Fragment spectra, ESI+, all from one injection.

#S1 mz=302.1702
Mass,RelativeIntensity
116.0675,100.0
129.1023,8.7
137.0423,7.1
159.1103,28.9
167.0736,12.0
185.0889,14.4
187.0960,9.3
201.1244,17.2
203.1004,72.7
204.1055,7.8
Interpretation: Likely formula C13H23N3O5 ([M+H]+, ion C13H24N3O5+). Elutes at 0.5 min.

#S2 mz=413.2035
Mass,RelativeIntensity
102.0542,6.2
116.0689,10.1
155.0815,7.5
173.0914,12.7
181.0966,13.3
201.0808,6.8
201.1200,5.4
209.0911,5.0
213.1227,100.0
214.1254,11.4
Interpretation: By mass alone: 116.0689 C5H10NO2+, 102.0542 C4H8NO2+. Elutes at 0.5 min.

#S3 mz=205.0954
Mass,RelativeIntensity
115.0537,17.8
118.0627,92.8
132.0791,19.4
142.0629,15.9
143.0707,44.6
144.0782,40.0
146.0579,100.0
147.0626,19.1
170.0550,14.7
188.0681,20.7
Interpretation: Tentative composition C11H13N2O2+. A better scan would help confirm this. Much of the strong signal is not assigned to this ion. Elutes at 0.7 min.

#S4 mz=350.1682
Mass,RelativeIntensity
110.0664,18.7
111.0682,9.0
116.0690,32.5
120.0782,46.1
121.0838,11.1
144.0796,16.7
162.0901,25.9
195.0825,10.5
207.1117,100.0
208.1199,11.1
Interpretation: Tentatively Ser-Phe-Pro, NC(CO)C(=O)NC(Cc1ccccc1)C(=O)N1CCCC1C(=O)O or a related isomer (C17H23N3O5, [M+H]+). A better scan would help confirm this. Confidence 0.57. Elutes at 2.6 min.
Peak formulas, by exact mass: m/z 116.0690 C5H10NO2+; m/z 144.0796 C10H10N+; m/z 162.0901 C10H12NO+ (loss of C7H12N2O4); m/z 207.1117 C11H15N2O2+ (loss of C6H9NO3); m/z 208.1199 C11H16N2O2+•
Ranked candidates for C17H23N3O5 [M+H]+: Ser-Phe-Pro, NC(CO)C(=O)NC(Cc1ccccc1)C(=O)N1CCCC1C(=O)O 0.57; Phe-Ser-Pro, NC(Cc1ccccc1)C(=O)NC(CO)C(=O)N1CCCC1C(=O)O 0.03; other 0.40

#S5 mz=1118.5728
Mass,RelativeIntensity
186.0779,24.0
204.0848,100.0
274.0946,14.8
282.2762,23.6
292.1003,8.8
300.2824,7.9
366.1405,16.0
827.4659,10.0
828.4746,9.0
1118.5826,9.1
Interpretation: Likely formula C54H87NO23 ([M+H]+, ion C54H88NO23+). Confidence 0.79. Elutes at 5.0 min.
Peak formulas, by exact mass: m/z 204.0848 C8H14NO5+; m/z 282.2762 C18H36NO+; m/z 292.1003 C11H18NO8+; m/z 828.4746 C35H74NO20+
Ranked candidates for C54H87NO23 [M+H]+: CC(=O)NC1C(OC2CCC3(C)C(CCC4(C)C3CC=C3C5CC(C)(C)CCC5(C(=O)O)C(O)C(O)C34C)C2(C)C)OC(COC2OCC(O)C(O)C2OC2OCC(O)C(OC3OC(CO)C(O)C(O)C3O)C2O)C(O)C1O 0.07; CC(=O)NC1C(OC2CCC3(C)C(CCC4(C)C3CC=C3C5CC(C)(C)C(O)C(O)C5(C(=O)O)CCC34C)C2(C)C)OC(COC2OCC(O)C(O)C2OC2OCC(O)C(O)C2O)C(OC2OC(CO)C(O)C(O)C2O)C1O 0.04; other 0.89

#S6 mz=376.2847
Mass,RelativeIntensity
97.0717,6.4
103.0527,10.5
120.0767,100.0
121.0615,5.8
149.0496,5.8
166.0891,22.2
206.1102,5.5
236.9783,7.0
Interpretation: Tentative composition C23H38NO3+. A better scan would help confirm this. Confidence 0.88. Elutes at 6.9 min.
Peak formulas, by exact mass: m/z 103.0527 C8H7+

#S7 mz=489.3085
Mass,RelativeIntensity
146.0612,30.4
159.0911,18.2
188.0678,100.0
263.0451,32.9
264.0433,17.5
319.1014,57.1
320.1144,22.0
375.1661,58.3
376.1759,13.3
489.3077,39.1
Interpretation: A weak lead: FA 18:2 amide of tryptophan, C29H42N2O3, [M+Na]+. Another ion of the same compound would help confirm this. Confidence 0.63. Elutes at 7.1 min.
Peak formulas, by exact mass: m/z 159.0911 C10H11N2+; m/z 188.0678 C9H11NNaO2+; m/z 319.1014 C17H16N2NaO3+ (loss of C12H26); m/z 375.1661 C21H24N2NaO3+ (loss of C8H18); m/z 489.3077 C29H42N2NaO3+ precursor

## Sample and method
Source given for the study: animalia
Instrument: maXis
Preparation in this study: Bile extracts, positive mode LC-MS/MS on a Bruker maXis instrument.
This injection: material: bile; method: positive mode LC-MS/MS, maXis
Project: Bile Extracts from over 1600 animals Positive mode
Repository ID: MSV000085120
